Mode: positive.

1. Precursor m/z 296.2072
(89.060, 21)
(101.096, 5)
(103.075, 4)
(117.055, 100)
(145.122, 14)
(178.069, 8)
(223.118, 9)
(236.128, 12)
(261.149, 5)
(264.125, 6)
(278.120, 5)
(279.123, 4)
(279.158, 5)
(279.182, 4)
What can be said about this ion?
[M+NH4]+ of C13H26O6; best candidate, uncertain: methyl 2-[2-[2-(2-butoxyethoxy)ethoxy]ethoxy]acetate, CCCCOCCOCCOCCOCC(=O)OC. RT 432 s.
Possible structures for C13H26O6 [M+NH4]+ (probability): methyl 2-[2-[2-(2-butoxyethoxy)ethoxy]ethoxy]acetate, CCCCOCCOCCOCCOCC(=O)OC: 0.62; other: 0.38
Annotated peaks: 223.118 C9H19O6+ loss of C4H11N; 145.122 C8H17O2+; 117.055 C5H9O3+; 101.096 C6H13O+; 89.060 C4H9O2+

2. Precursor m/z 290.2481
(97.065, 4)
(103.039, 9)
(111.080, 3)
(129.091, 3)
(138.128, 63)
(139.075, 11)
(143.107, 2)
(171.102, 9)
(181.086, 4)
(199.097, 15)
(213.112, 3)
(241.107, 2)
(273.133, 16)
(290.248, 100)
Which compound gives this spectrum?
Tentative composition C19H32NO+. Another ion of the same compound would help confirm this. RT 433 s.
Annotated peaks: 290.248 precursor; 138.128 C9H16N+; 111.080 C7H11O+; 97.065 C6H9O+

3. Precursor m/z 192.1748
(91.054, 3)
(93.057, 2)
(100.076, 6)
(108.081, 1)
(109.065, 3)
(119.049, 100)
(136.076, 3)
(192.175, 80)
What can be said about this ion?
Tentative composition C13H22N+. RT 433 s.

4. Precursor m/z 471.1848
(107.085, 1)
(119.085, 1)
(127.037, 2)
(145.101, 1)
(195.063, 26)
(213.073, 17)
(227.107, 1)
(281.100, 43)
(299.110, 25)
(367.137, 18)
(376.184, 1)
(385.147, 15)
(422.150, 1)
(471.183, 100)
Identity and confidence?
Likely CC(O)CC(=O)OC(C)CC(=O)OC(C)CC(=O)OC(C)CC(=O)OC(C)CC(=O)O (C20H32O11, [M+Na]+). Class: Carboxylic acids and derivatives. RT 435 s.
Possible structures for C20H32O11 [M+Na]+ (probability): CC(O)CC(=O)OC(C)CC(=O)OC(C)CC(=O)OC(C)CC(=O)OC(C)CC(=O)O: 0.77; other: 0.23
Annotated peaks: 471.183 precursor; 385.147 C16H26NaO9+ loss of C4H6O2; 367.137 C16H24NaO8+; 299.110 C12H20NaO7+; 281.100 C12H18NaO6+; 213.073 C8H14NaO5+; 195.063 C8H12NaO4+

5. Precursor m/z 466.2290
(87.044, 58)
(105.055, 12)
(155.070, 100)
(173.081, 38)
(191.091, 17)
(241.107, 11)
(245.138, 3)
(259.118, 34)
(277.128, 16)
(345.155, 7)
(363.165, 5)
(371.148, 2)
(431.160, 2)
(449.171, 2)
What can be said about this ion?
Likely CC(O)CC(=O)OC(C)CC(=O)OC(C)CC(=O)OC(C)CC(=O)OC(C)CC(=O)O (C20H32O11, [M+NH4]+). Class: Carboxylic acids and derivatives. RT 435 s.
Possible structures for C20H32O11 [M+NH4]+ (probability): CC(O)CC(=O)OC(C)CC(=O)OC(C)CC(=O)OC(C)CC(=O)OC(C)CC(=O)O: 0.73; other: 0.27
Annotated peaks: 363.165 C16H27O9+; 345.155 C16H25O8+; 277.128 C12H21O7+; 259.118 C12H19O6+; 241.107 C12H17O5+; 191.091 C8H15O5+; 173.081 C8H13O4+; 155.070 C8H11O3+; 105.055 C4H9O3+; 87.044 C4H7O2+

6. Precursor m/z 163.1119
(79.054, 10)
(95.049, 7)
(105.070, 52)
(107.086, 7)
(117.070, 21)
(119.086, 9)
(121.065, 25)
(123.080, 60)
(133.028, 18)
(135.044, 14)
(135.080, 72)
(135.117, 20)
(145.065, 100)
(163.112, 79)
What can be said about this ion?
The ion is C11H15O+. RT 436 s.
Annotated peaks: 163.112 precursor; 135.117 C10H15+ loss of CO; 135.080 C9H11O+ loss of C2H4; 123.080 C8H11O+ loss of C3H4; 121.065 C8H9O+ loss of C3H6; 119.086 C9H11+ loss of C2H4O; 117.070 C9H9+ loss of C2H6O; 107.086 C8H11+ loss of C3H4O; 105.070 C8H9+ loss of C3H6O; 95.049 C6H7O+ loss of C5H8; 79.054 C6H7+ loss of C5H8O

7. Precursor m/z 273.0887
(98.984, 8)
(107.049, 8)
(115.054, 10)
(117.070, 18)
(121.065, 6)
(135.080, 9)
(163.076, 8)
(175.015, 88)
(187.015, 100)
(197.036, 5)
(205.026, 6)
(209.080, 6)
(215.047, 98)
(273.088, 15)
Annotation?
Tentative composition C14H18KO3+. Another ion of the same compound would help confirm this. RT 438 s.
Annotated peaks: 273.088 precursor; 215.047 C11H12KO2+ loss of C3H6O; 205.026 C9H10KO3+ loss of C5H8; 197.036 C11H10KO+ loss of C3H8O2; 187.015 C9H8KO2+ loss of C5H10O; 175.015 C8H8KO2+ loss of C6H10O; 163.076 C10H11O2+; 135.080 C9H11O+; 121.065 C8H9O+; 117.070 C9H9+; 115.054 C9H7+; 107.049 C7H7O+; 98.984 C2H4KO2+

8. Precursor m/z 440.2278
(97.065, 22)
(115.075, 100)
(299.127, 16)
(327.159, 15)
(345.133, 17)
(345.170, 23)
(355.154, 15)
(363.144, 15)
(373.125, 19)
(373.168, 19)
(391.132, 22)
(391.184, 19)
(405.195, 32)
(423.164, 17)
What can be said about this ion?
The ion is C22H34NO8+. This scan alone may not settle the call. RT 441 s.

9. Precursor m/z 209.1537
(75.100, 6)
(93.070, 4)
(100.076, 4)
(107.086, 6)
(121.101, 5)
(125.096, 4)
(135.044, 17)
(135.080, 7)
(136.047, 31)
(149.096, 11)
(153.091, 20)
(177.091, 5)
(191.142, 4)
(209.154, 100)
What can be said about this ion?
Ion C13H21O2+, likely [M+H]+ of C13H20O2; structure open. RT 442 s.

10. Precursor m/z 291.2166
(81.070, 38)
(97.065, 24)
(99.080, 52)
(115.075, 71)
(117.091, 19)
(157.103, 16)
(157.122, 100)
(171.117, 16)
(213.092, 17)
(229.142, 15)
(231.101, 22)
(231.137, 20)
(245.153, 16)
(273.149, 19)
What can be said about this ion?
Tentative composition C15H31O5+. This scan alone may not settle the call. RT 445 s.
Annotated peaks: 157.122 C9H17O2+; 117.091 C6H13O2+; 115.075 C6H11O2+; 99.080 C6H11O+; 97.065 C6H9O+; 81.070 C6H9+

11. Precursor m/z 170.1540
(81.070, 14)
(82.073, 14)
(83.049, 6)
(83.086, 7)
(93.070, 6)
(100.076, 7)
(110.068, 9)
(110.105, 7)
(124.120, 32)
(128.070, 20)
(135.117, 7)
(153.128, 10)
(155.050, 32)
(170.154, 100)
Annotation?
Ion C10H20NO+, likely [M+H]+ of C10H19NO; structure open. RT 449 s.

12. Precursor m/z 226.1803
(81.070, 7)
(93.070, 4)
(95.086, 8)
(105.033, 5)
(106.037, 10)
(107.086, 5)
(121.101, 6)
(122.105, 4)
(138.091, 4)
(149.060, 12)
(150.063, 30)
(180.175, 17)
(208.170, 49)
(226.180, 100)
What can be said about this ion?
The ion is C13H24NO2+. This scan alone may not settle the call. RT 449 s.
Annotated peaks: 226.180 precursor; 208.170 C13H22NO+ loss of H2O; 180.175 C12H22N+ loss of CH2O2; 138.091 C8H12NO+ loss of C5H12O; 121.101 C9H13+; 107.086 C8H11+; 105.033 C7H5O+; 95.086 C7H11+; 93.070 C7H9+; 81.070 C6H9+

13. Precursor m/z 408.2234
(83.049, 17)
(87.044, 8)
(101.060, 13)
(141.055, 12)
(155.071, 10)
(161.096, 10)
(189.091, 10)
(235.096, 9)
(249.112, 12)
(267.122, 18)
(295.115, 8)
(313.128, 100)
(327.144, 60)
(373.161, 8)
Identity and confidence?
Ion C18H34NO9+, likely [M+NH4]+ of C18H30O9; structure open. Class: Carboxylic acids and derivatives. This scan alone may not settle the call. RT 457 s.
Annotated peaks: 327.144 C16H23O7+ loss of C2H11NO2; 313.128 C15H21O7+ loss of C3H13NO2; 189.091 C12H13O2+; 161.096 C11H13O+; 155.071 C8H11O3+; 141.055 C7H9O3+; 101.060 C5H9O2+; 87.044 C4H7O2+; 83.049 C5H7O+

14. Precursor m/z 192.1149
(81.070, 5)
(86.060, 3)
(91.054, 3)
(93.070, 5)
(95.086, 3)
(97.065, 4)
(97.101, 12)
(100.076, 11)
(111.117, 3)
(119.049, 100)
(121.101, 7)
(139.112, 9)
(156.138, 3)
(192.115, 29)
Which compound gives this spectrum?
By mass alone: 139.112 C9H15O+, 121.101 C9H13+, 100.076 C5H10NO+, 97.101 C7H13+, 93.070 C7H9+. RT 460 s.

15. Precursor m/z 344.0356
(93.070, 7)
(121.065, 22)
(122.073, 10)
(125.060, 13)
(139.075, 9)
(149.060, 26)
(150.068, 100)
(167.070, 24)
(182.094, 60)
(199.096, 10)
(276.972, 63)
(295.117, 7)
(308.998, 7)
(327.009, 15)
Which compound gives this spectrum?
Tentative formulas, best first: C14H15ClNO5S+ (85% of fragment height). Losses from the precursor: NH3 to 327.009. By mass alone: 139.075 C8H11O2+, 125.060 C7H9O2+, 121.065 C8H9O+, 93.070 C7H9+. RT 460 s.

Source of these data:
Source given for the study: environmental samples
Acquired on: Q Exactive
Study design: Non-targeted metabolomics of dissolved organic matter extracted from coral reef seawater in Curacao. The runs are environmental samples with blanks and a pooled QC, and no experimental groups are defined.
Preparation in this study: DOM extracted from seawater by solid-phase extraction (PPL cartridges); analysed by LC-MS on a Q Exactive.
Extract: solid-phase extraction (PPL)
Material: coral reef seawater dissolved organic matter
Setting: coral reef
Method: Q Exactive LC-MS
Study: DOM - Curacao Coral Reef
Keywords: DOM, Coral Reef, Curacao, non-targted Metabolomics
